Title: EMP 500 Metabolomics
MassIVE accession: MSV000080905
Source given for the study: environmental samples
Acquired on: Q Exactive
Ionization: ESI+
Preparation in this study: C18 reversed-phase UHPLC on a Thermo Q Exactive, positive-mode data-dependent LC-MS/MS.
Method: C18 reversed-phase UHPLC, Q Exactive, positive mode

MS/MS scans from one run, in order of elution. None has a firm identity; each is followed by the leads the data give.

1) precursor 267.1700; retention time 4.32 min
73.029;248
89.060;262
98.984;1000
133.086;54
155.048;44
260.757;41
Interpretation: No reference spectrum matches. No confident formula. Fragments with one fitting formula: 133.086 C6H13O3+, 89.060 C4H9O2+, 73.029 C3H5O2+. Often a marker: 89.060 (polyethylene glycol unit); isomers are possible.

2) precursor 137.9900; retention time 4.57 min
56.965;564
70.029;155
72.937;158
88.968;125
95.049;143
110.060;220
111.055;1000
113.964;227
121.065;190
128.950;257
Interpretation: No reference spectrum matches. No confident formula.

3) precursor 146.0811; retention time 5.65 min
81.034;487 [C5H5O+ (loss of CH7NO2)]
82.065;309 [C5H8N+ (loss of CH2O2 + H2O)]
100.076;604 [C5H10NO+ (loss of CH2O2)]
100.112;410
104.045;411
105.954;864
111.044;342 [C6H7O2+ (loss of H2O + NH3)]
123.964;1000
128.070;344 [C6H10NO2+ (loss of H2O)]
146.081;481 [precursor]
Interpretation: Ion formula probably C6H12NO3+. Confidence 0.58.

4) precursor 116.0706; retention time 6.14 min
70.065;1000 [C4H8N+ pyrrolinium (proline/pyrrolidine immonium)]
72.081;61 [C4H10N+ (loss of CO2)]
74.097;106
116.071;222 [precursor]
Interpretation: Likely Proline, O=C(O)C1CCCN1 (C5H9NO2, [M+H]+). Confidence 0.78.
Chance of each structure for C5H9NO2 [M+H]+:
  Proline, O=C(O)C1CCCN1: 0.78
  2-(prop-1-enylamino)acetic acid, CC=CNCC(=O)O: 0.03
  not listed: 0.19

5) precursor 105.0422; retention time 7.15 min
64.016;1000 [C2H3NNa+ (loss of C2H3N)]
67.034;52
77.983;49
78.034;45
Interpretation: Ion formula probably C4H6N2Na+. Confidence 0.77.

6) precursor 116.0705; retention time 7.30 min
56.050;109 [C3H6N+ (loss of C2H4O2)]
59.061;180
70.065;1000 [C4H8N+ (loss of CH2O2)]
73.076;366
74.060;59 [C3H8NO+ (loss of C2H2O)]
74.097;75
116.070;216 [precursor]
Interpretation: [M+H]+ of C5H9NO2; best candidate, uncertain: Proline, O=C(O)C1CCCN1. Confidence 0.69.
Chance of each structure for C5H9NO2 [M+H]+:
  Proline, O=C(O)C1CCCN1: 0.69
  not listed: 0.31

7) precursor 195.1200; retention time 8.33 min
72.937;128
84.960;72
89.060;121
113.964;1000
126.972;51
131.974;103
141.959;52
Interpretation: Reads as inorganic or metal-containing ion. Confidence 0.80.

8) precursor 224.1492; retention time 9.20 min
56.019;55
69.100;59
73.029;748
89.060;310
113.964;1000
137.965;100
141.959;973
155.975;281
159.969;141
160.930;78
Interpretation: Ion formula probably C9H22NO5+. Some main peaks are unassigned, so the spectrum may be mixed.

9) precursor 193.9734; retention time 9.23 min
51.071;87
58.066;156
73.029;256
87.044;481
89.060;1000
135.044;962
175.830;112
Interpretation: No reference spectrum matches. No confident formula.
